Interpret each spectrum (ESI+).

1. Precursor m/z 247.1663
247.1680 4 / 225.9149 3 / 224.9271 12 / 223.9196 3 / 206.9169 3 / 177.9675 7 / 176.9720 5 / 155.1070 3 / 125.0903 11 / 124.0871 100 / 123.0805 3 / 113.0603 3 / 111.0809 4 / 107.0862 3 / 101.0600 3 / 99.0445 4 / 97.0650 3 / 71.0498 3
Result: Best ion formula, uncertain: C12H19N6+. A better scan would help confirm this. It comes off at 3.3 min.

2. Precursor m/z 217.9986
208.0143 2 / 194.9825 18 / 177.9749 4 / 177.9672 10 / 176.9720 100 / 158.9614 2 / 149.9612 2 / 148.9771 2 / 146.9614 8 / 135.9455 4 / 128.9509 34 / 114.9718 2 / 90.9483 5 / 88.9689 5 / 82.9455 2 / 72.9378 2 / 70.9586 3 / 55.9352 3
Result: Likely inorganic or metal-containing ion. It comes off at 3.3 min.

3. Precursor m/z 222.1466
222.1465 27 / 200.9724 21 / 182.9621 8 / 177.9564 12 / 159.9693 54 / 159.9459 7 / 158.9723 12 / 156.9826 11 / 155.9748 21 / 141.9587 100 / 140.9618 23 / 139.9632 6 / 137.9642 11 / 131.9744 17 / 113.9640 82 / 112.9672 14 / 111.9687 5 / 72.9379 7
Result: Likely inorganic or metal-containing ion. It comes off at 3.4 min.

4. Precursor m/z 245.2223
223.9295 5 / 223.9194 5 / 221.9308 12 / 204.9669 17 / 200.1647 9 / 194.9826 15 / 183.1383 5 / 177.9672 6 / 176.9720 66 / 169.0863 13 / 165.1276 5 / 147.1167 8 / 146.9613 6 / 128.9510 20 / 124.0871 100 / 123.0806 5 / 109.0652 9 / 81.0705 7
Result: No formula scored well. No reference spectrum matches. It comes off at 3.4 min.

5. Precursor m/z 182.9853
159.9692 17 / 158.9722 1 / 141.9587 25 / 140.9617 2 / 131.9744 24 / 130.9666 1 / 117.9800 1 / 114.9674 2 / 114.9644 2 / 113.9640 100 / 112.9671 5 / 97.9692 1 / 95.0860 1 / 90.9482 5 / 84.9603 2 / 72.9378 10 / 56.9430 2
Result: Likely inorganic or metal-containing ion. It comes off at 3.4 min.

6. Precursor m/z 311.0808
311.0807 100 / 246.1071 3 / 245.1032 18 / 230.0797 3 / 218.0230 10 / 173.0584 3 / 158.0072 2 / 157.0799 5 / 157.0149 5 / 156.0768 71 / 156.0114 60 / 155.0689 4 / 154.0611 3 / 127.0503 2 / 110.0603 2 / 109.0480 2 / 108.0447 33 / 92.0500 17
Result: [M+H]+ of C12H14N4O4S, probably Sulfadimethoxine, COc1cc(NS(=O)(=O)c2ccc(N)cc2)nc(OC)n1. Class: Benzene and substituted derivatives. It comes off at 3.4 min.
Structure candidates for C12H14N4O4S [M+H]+, most likely first: Sulfadimethoxine, COc1cc(NS(=O)(=O)c2ccc(N)cc2)nc(OC)n1: 0.79 | sulphamoprine, COc1cc(OC)nc(NS(=O)(=O)c2ccc(N)cc2)n1: 0.09 | Sulfadoxine, COc1ncnc(NS(=O)(=O)c2ccc(N)cc2)c1OC: 0.05 | none of these: 0.07

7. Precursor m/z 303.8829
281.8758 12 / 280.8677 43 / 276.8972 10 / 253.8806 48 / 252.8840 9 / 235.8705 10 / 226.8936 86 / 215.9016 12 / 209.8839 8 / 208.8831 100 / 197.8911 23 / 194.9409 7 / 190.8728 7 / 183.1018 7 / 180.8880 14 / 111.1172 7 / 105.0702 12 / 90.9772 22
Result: Likely inorganic or metal-containing ion. It comes off at 3.4 min.

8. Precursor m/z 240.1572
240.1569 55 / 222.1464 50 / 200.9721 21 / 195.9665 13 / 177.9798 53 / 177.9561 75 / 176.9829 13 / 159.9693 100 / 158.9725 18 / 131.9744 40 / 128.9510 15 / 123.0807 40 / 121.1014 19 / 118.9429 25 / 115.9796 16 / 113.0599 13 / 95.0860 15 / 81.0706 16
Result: Neutral losses: H2O to 222.1464. No formula scored well. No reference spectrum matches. It comes off at 3.4 min.

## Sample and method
Mass spectrometer: Q Exactive
Study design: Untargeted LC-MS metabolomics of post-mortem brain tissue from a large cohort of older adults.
Material: standard mix
Run type: standard
Dataset: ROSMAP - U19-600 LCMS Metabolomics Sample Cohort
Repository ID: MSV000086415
